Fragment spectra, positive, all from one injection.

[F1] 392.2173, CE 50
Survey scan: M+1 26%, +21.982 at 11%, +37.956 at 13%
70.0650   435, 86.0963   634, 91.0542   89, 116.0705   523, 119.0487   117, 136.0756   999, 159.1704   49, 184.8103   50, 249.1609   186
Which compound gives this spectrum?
[M+H]+ of C20H29N3O5; a weak lead is Tyr-Ile-Pro, CCC(C)C(NC(=O)C(N)Cc1ccc(O)cc1)C(=O)N1CCCC1C(=O)O or something close to it. Estimated probability 0.53. RT = 277 s.
Peaks: m/z 136.0756 C8H10NO+; m/z 119.0487 C8H7O+; m/z 116.0705 C5H10NO2+; m/z 91.0542 C7H7+; m/z 86.0963 C5H12N+; m/z 70.0650 C4H8N+
Chance of each structure for C20H29N3O5 [M+H]+: Tyr-Ile-Pro, CCC(C)C(NC(=O)C(N)Cc1ccc(O)cc1)C(=O)N1CCCC1C(=O)O, p=0.25; Tyr-Leu-Pro, CC(C)CC(NC(=O)C(N)Cc1ccc(O)cc1)C(=O)N1CCCC1C(=O)O, p=0.05; Leu-Tyr-Pro, CC(C)CC(N)C(=O)NC(Cc1ccc(O)cc1)C(=O)N1CCCC1C(=O)O, p=0.03; Ile-Tyr-Pro, CCC(C)C(N)C(=O)NC(Cc1ccc(O)cc1)C(=O)N1CCCC1C(=O)O, p=0.03; none of these, p=0.64

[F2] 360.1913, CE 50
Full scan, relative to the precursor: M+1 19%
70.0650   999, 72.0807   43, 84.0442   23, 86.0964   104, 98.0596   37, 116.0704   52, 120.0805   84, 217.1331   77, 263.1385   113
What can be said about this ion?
Likely Pro-Pro-Phe, O=C(O)C(Cc1ccccc1)NC(=O)C1CCCN1C(=O)C1CCCN1 or a close isomer (C19H25N3O4, [M+H]+). Class: Polypeptides. Estimated probability 0.73. RT = 277 s.
Peaks: m/z 263.1385 C14H19N2O3+ (loss of C5H7NO); m/z 217.1331 C13H17N2O+ (loss of C6H9NO3); m/z 120.0805 C8H10N+; m/z 116.0704 C5H10NO2+; m/z 86.0964 C5H12N+; m/z 72.0807 C4H10N+; m/z 70.0650 C4H8N+
Chance of each structure for C19H25N3O4 [M+H]+: Pro-Pro-Phe, O=C(O)C(Cc1ccccc1)NC(=O)C1CCCN1C(=O)C1CCCN1, p=0.73; none of these, p=0.27

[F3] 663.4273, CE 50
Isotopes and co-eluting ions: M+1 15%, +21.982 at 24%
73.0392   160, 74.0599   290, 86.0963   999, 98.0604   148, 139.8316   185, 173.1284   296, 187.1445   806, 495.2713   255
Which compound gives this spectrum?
Tentative composition C30H59N6O10+. Estimated probability 0.63. RT = 277 s.
Peaks: m/z 187.1445 C9H19N2O2+; m/z 173.1284 C8H17N2O2+; m/z 98.0604 C5H8NO+; m/z 86.0963 C5H12N+; m/z 74.0599 C3H8NO+; m/z 73.0392 C2H5N2O+
Chance of each structure for C15H29N3O5 [2M+H]+: Thr-Val-Leu, CC(C)CC(NC(=O)C(NC(=O)C(N)C(C)O)C(C)C)C(=O)O, p=0.12; none of these, p=0.88

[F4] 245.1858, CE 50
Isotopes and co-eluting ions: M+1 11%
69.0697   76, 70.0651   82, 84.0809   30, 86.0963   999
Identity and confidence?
[M+H]+ of C12H24N2O3; a weak lead is H-Leu-Ile-OH, CCC(C)C(NC(=O)C(N)CC(C)C)C(=O)O or something close to it. Estimated probability 0.58. RT = 277 s.
Peaks: m/z 86.0963 C5H12N+ (loss of C7H13NO3); m/z 70.0651 C4H8N+ (loss of C8H17NO3); m/z 69.0697 C5H9+ (loss of C7H16N2O3)

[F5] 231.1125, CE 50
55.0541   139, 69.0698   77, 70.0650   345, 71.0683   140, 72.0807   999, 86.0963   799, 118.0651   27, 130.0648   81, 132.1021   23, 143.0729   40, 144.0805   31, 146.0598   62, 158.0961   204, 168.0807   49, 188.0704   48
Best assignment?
[M+H]+ of C13H14N2O2, probably Tetrahydroharman-3-carboxylic acid, CC1NC(C(=O)O)Cc2c1[nH]c1ccccc21. Estimated probability 0.83. The spectrum may be mixed. RT = 277 s.
Peaks: m/z 188.0704 C11H10NO2+ (loss of C2H5N); m/z 168.0807 C12H10N+ (loss of CH5NO2); m/z 158.0961 C11H12N+ (loss of C2H3NO2); m/z 146.0598 C9H8NO+ (loss of C4H7NO); m/z 130.0648 C9H8N+ indolylmethyl (quinolinium); m/z 72.0807 C4H10N+ (loss of C9H5NO2); m/z 70.0650 C4H8N+ (loss of C9H7NO2); m/z 69.0698 C5H9+ (loss of C8H6N2O2); m/z 55.0541 C4H7+ (loss of C9H8N2O2)
Chance of each structure for C13H14N2O2 [M+H]+: Tetrahydroharman-3-carboxylic acid, CC1NC(C(=O)O)Cc2c1[nH]c1ccccc21, p=0.83; none of these, p=0.17

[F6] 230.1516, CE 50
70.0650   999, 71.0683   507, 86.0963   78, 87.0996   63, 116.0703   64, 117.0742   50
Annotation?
Fragments with one fitting formula: 86.0963 C5H12N+, 70.0650 C4H8N+. Often a marker: 70.0650 (proline immonium); isomers are possible. No formula scored well. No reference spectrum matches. The spectrum may be mixed. RT = 277 s

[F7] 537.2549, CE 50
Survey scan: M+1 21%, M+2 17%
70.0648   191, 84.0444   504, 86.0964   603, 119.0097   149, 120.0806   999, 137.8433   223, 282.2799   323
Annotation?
Tentative composition C25H37N4O9+. Estimated probability 0.82. RT = 276 s.
Peaks: m/z 120.0806 C8H10N+; m/z 86.0964 C5H12N+; m/z 84.0444 C4H6NO+; m/z 70.0648 C4H8N+

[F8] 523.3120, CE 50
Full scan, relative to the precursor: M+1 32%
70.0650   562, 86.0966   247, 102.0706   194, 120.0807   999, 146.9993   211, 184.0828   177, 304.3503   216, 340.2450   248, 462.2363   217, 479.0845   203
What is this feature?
Fragments with one fitting formula: 120.0807 C8H10N+, 86.0966 C5H12N+, 70.0650 C4H8N+. Often a marker: 120.0807 (phenylalanine immonium), 86.0966 (leucine or isoleucine immonium), 70.0650 (proline immonium); isomers are possible. No formula scored well. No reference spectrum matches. RT = 277 s

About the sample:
Mass spectrometer: Thermo Orbitrap Exploris 240
Run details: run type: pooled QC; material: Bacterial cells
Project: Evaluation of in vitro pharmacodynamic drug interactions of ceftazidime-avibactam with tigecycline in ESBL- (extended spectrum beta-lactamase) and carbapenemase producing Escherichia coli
